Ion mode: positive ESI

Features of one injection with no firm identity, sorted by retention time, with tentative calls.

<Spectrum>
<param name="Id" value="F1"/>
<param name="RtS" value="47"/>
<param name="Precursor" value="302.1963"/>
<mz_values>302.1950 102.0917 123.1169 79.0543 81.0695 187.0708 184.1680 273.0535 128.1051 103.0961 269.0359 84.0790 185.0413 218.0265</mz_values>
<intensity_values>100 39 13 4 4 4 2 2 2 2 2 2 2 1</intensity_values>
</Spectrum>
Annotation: Ion formula probably C15H28NO5+. A better scan would help confirm this.
Peak formulas, by exact mass: 302.1950 precursor; 123.1169 C9H15+; 102.0917 C5H12NO+; 81.0695 C6H9+; 79.0543 C6H7+

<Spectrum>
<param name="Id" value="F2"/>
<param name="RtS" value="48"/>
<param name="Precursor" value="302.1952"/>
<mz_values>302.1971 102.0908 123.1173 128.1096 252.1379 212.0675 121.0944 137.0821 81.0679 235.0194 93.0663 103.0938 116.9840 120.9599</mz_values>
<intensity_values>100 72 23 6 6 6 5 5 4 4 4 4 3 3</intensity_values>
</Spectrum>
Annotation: Likely formula C15H27NO5 ([M+H]+, ion C15H28NO5+). A better scan would help confirm this.
Peak formulas, by exact mass: 302.1971 precursor; 123.1173 C9H15+; 102.0908 C5H12NO+
Ranked candidates for C15H27NO5 [M+H]+: CCON1C(C)(C)CC(OC(=O)CCC(=O)O)CC1(C)C 7%; CC1(C)CC(OC(=O)CCC(=O)O)CC(C)(C)N1CCO 7%; other 86%

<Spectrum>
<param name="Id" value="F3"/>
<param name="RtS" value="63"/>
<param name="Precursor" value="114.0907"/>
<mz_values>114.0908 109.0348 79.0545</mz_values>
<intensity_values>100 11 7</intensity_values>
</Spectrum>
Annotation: Ion formula C6H12NO+; adduct and structure open. A better scan would help confirm this.

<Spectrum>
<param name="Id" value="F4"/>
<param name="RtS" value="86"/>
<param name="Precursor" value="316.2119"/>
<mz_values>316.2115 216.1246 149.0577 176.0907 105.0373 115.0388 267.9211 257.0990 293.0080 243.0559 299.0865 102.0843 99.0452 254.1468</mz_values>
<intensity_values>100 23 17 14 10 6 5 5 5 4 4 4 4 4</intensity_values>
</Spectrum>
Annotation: Likely formula C16H29NO5 ([M+H]+, ion C16H30NO5+).

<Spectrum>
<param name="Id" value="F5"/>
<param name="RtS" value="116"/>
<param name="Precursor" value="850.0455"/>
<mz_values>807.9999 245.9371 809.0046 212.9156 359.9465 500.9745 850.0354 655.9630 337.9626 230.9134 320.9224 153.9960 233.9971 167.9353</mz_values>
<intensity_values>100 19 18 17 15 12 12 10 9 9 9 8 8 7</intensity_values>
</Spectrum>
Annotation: Precursor loses C3H6 to 807.9999. Formula: undetermined. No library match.

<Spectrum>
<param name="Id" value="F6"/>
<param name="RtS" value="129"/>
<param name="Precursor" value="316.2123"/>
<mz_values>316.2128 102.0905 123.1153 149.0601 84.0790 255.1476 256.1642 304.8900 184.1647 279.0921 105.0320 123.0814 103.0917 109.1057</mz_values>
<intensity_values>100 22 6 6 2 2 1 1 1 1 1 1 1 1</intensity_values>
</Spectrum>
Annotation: Likely formula C16H29NO5 ([M+H]+, ion C16H30NO5+). A better scan would help confirm this.
Peak formulas, by exact mass: 316.2128 precursor; 149.0601 C9H9O2+; 123.0814 C8H11O+; 102.0905 C5H12NO+
Ranked candidates for C16H29NO5 [M+H]+: COC(=O)CCC(=O)OCCN1C(C)(C)CC(O)CC1(C)C 9%; CC1(C)CC(OC(=O)CCCC(=O)O)CC(C)(C)N1CCO (in silico) 3%; other 88%

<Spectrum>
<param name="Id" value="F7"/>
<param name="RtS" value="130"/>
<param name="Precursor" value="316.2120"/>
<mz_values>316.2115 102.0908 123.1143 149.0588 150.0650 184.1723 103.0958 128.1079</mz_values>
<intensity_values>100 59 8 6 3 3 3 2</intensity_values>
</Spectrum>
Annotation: Likely formula C16H29NO5 ([M+H]+, ion C16H30NO5+).
Peak formulas, by exact mass: 316.2115 precursor; 149.0588 C9H9O2+; 102.0908 C5H12NO+
Ranked candidates for C16H29NO5 [M+H]+: COC(=O)CCC(=O)OCCN1C(C)(C)CC(O)CC1(C)C 11%; CC1(C)CC(OC(=O)CCCC(=O)O)CC(C)(C)N1CCO (in silico) 3%; COC(=O)CCC(=O)OC1CC(C)(C)N(CCO)C(C)(C)C1 (in silico) 3%; other 83%

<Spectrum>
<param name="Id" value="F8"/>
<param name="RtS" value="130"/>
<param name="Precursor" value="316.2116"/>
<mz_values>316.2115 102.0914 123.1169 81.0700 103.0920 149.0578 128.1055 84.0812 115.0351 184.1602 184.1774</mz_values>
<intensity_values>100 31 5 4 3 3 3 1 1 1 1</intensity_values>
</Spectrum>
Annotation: Likely formula C16H29NO5 ([M+H]+, ion C16H30NO5+). A better scan would help confirm this.
Peak formulas, by exact mass: 316.2115 precursor; 123.1169 C9H15+; 102.0914 C5H12NO+; 84.0812 C5H10N+; 81.0700 C6H9+
Ranked candidates for C16H29NO5 [M+H]+: COC(=O)CCC(=O)OCCN1C(C)(C)CC(O)CC1(C)C 17%; COC(=O)CCC(=O)OC1CC(C)(C)N(CCO)C(C)(C)C1 (in silico) 4%; other 79%

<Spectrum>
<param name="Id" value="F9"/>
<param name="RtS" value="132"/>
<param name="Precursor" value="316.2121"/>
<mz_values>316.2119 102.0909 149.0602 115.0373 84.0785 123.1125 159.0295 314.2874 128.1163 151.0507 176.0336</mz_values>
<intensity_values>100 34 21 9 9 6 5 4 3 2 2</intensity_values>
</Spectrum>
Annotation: Likely formula C16H29NO5 ([M+H]+, ion C16H30NO5+). A better scan would help confirm this.
Peak formulas, by exact mass: 316.2119 precursor; 159.0295 C6H7O5+; 149.0602 C9H9O2+; 102.0909 C5H12NO+
Ranked candidates for C16H29NO5 [M+H]+: COC(=O)CCC(=O)OCCN1C(C)(C)CC(O)CC1(C)C 9%; CC1(C)CC(OC(=O)CCCC(=O)O)CC(C)(C)N1CCO (in silico) 3%; other 88%

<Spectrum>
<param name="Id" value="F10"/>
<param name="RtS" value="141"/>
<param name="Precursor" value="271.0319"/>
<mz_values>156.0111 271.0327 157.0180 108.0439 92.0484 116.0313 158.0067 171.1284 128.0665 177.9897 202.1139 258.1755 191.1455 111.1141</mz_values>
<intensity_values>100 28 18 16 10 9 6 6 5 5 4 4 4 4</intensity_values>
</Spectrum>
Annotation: [M+H]+ of C9H10N4O2S2: sulfamethizole, Cc1nnc(NS(=O)(=O)c2ccc(N)cc2)s1. Class: Benzene and substituted derivatives. A better scan would help confirm this.
Peak formulas, by exact mass: 271.0327 precursor; 157.0180 C4H5N4OS+; 156.0111 C6H6NO2S+ (piece *S(=O)(=O)c1ccc(N)cc1); 108.0439 C6H6NO+; 92.0484 C6H6N+ (piece *c1ccc(N)cc1)
Ranked candidates for C9H10N4O2S2 [M+H]+: sulfamethizole, Cc1nnc(NS(=O)(=O)c2ccc(N)cc2)s1 91%; other 9%

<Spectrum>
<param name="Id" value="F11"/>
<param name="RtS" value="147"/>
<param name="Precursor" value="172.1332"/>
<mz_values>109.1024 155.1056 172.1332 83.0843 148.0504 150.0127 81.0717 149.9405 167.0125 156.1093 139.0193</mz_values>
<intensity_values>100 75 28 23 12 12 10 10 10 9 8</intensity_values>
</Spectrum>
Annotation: Ion formula C9H18NO2+; adduct and structure open. A better scan would help confirm this.

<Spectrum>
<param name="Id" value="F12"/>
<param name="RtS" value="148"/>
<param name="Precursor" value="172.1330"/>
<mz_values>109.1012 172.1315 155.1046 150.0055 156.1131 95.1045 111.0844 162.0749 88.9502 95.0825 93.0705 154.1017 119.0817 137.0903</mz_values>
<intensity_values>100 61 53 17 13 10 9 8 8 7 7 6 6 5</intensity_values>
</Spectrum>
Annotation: Fragments with one fitting formula: 109.1012 C8H13+. Formula: undetermined. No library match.

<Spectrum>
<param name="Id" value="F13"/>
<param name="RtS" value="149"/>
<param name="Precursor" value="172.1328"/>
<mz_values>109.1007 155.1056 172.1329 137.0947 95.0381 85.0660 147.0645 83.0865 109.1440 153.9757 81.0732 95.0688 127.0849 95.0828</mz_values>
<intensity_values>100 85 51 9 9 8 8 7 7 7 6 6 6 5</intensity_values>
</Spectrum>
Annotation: Ion formula C9H18NO2+; adduct and structure open. A better scan would help confirm this.
Peak formulas, by exact mass: 172.1329 precursor; 155.1056 C9H15O2+ (NH3 lost); 109.1007 C8H13+ (CH5NO2 lost); 83.0865 C6H11+ (C3H7NO2 lost)

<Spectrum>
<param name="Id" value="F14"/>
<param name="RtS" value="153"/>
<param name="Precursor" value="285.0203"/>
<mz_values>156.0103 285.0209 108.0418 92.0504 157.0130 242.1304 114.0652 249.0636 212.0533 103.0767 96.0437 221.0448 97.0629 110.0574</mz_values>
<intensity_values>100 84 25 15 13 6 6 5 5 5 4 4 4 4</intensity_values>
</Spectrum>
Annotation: Likely Sulfachloropyridazine, Nc1ccc(S(=O)(=O)Nc2ccc(Cl)nn2)cc1 (C10H9ClN4O2S, [M+H]+). Class: Benzene and substituted derivatives. A better scan would help confirm this.
Peak formulas, by exact mass: 285.0209 precursor; 156.0103 C6H6NO2S+ (piece *S(=O)(=O)c1ccc(N)cc1); 114.0652 C4H8N3O+; 108.0418 C4H4N4+•; 96.0437 C5H6NO+; 92.0504 C6H6N+ (piece *c1ccc(N)cc1)
Ranked candidates for C10H9ClN4O2S [M+H]+: Sulfachloropyridazine, Nc1ccc(S(=O)(=O)Nc2ccc(Cl)nn2)cc1 77%; Sulfaclozine, Nc1ccc(S(=O)(=O)Nc2cncc(Cl)n2)cc1 10%; other 13%

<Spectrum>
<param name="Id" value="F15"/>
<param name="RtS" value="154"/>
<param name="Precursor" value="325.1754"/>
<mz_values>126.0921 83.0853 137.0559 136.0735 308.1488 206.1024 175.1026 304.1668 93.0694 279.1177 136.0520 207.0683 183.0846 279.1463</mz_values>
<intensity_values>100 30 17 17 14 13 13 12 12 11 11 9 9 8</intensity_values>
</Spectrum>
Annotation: Likely formula C16H24N2O5 ([M+H]+, ion C16H25N2O5+). A better scan would help confirm this.
Peak formulas, by exact mass: 308.1488 C16H22NO5+ (NH3 lost); 206.1024 C8H16NO5+; 137.0559 C3H9N2O4+; 136.0520 C8H8O2+•; 126.0921 C7H12NO+; 93.0694 C7H9+; 83.0853 C6H11+

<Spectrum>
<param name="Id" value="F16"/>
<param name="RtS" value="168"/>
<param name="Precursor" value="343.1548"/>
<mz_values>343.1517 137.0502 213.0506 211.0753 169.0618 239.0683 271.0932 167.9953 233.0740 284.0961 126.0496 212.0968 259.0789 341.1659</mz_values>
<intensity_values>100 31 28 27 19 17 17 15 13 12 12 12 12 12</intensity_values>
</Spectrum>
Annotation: Ion formula probably C20H23O5+. A better scan would help confirm this. Some main peaks are unassigned, so the spectrum may be mixed.

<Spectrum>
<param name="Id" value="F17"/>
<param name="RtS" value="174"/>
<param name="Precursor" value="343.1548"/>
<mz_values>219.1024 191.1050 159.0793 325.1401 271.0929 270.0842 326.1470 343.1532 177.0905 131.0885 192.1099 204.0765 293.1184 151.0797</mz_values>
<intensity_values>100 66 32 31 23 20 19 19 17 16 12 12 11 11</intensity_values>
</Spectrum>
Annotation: Ion formula C20H23O5+; adduct and structure open. A better scan would help confirm this.

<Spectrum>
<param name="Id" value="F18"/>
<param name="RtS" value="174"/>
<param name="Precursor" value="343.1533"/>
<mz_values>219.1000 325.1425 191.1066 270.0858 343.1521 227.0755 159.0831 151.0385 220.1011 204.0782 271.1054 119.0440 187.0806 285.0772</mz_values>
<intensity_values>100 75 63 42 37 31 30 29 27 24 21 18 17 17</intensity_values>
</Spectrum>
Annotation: Likely formula C20H22O5 ([M+H]+, ion C20H23O5+).

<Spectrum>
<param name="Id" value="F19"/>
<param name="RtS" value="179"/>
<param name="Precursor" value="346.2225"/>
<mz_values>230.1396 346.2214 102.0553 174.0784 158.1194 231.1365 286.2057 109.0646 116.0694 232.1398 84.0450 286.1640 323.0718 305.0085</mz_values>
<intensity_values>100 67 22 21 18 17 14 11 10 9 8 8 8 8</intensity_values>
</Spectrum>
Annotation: Ion formula probably C17H32NO6+. The call may need more than this one scan.
Peak formulas, by exact mass: 346.2214 precursor; 286.1640 C14H24NO5+ (C3H8O lost); 231.1365 C15H19O2+; 230.1396 C11H20NO4+; 116.0694 C5H10NO2+; 109.0646 C7H9O+; 102.0553 C4H8NO2+; 84.0450 C4H6NO+
Ranked candidates for C17H31NO6 [M+H]+: CC(O)C(NC(=O)CCCCCCCCCCCC(=O)O)C(=O)O 19%; COC(=O)CCCCCCCCCCC(=O)NC(C(=O)O)C(C)O 3%; other 78%

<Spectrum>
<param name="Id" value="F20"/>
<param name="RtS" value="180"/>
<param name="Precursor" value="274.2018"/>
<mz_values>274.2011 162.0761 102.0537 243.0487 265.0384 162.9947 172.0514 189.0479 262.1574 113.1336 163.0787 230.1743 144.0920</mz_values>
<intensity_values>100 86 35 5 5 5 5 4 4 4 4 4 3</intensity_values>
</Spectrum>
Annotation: Likely formula C14H27NO4 ([M+H]+, ion C14H28NO4+). A better scan would help confirm this.
Peak formulas, by exact mass: 274.2011 precursor; 230.1743 C12H24NO3+ (C2H4O lost); 162.0761 C6H12NO4+; 102.0537 C4H8NO2+
Ranked candidates for C14H27NO4 [M+H]+: butyl 3-[(3-butoxy-3-oxopropyl)amino]propanoate, CCCCOC(=O)CCNCCC(=O)OCCCC 10%; other 90%

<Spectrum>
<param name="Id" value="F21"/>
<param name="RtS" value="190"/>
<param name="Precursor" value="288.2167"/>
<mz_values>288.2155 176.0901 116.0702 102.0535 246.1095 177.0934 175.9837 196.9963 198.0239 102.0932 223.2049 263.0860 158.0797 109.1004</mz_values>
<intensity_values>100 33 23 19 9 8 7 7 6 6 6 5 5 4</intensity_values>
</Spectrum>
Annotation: Ion formula C15H30NO4+; adduct and structure open.

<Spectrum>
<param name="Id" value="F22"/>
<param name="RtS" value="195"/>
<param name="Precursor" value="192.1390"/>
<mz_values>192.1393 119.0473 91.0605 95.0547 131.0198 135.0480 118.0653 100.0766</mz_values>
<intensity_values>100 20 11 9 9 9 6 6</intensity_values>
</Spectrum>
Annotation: Ion formula C12H18NO+; adduct and structure open.

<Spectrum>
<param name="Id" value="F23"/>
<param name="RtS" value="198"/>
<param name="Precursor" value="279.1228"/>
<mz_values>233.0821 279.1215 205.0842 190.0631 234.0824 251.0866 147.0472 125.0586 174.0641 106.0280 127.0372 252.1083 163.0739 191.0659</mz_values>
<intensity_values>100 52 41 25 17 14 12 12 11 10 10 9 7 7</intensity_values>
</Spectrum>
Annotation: Likely formula C15H18O5 ([M+H]+, ion C15H19O5+). A better scan would help confirm this.
Peak formulas, by exact mass: 279.1215 precursor; 233.0821 C13H13O4+ (C2H6O lost); 190.0631 C11H10O3+•; 125.0586 C7H9O2+

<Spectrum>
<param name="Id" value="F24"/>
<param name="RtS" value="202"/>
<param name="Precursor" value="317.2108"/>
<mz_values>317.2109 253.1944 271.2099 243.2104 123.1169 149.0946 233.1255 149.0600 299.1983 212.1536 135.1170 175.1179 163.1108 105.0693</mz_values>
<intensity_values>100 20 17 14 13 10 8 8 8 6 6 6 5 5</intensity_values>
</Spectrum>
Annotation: Likely formula C20H28O3 ([M+H]+, ion C20H29O3+).

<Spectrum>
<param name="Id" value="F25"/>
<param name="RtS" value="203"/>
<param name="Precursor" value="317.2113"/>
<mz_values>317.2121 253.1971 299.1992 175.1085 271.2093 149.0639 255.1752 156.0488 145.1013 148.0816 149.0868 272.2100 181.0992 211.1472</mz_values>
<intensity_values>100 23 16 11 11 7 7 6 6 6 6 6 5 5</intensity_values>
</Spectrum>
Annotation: Likely formula C20H28O3 ([M+H]+, ion C20H29O3+).

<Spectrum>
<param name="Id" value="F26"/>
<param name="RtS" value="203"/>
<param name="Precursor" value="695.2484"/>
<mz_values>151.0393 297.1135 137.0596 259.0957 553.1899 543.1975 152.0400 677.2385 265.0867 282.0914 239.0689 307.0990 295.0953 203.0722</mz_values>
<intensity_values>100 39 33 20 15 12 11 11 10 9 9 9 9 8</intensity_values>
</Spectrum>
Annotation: Ion formula probably C40H39O11+.
Peak formulas, by exact mass: 677.2385 C40H37O10+ (H2O lost); 297.1135 C18H17O4+; 295.0953 C18H15O4+; 265.0867 C17H13O3+; 259.0957 C15H15O4+; 239.0689 C15H11O3+; 151.0393 C8H7O3+; 137.0596 C8H9O2+

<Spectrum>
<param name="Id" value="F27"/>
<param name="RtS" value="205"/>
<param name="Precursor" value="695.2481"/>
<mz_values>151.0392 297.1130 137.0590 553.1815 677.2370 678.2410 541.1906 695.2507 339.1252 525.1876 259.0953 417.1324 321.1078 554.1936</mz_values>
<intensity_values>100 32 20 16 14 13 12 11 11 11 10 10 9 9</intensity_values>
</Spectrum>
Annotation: Ion formula C40H39O11+; adduct and structure open. A better scan would help confirm this.
Peak formulas, by exact mass: 695.2507 precursor; 678.2410 C40H38O10+•; 677.2370 C40H37O10+ (H2O lost); 553.1815 C33H29O8+; 525.1876 C32H29O7+; 417.1324 C25H21O6+; 297.1130 C18H17O4+; 259.0953 C15H15O4+; 151.0392 C8H7O3+; 137.0590 C8H9O2+

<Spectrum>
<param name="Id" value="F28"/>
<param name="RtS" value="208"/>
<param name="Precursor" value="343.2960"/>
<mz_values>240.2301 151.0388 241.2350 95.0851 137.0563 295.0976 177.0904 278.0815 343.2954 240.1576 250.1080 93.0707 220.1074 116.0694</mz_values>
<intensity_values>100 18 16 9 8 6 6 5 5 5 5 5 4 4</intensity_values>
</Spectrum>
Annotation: Ion formula C19H39N2O3+; adduct and structure open. A better scan would help confirm this.

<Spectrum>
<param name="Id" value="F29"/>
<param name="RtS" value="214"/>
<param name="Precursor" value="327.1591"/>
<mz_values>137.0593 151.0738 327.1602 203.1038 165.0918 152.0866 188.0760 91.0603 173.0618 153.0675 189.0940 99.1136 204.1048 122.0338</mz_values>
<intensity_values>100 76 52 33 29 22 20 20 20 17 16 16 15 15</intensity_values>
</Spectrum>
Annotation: Likely formula C20H22O4 ([M+H]+, ion C20H23O4+). Some main peaks are unassigned, so the spectrum may be mixed.
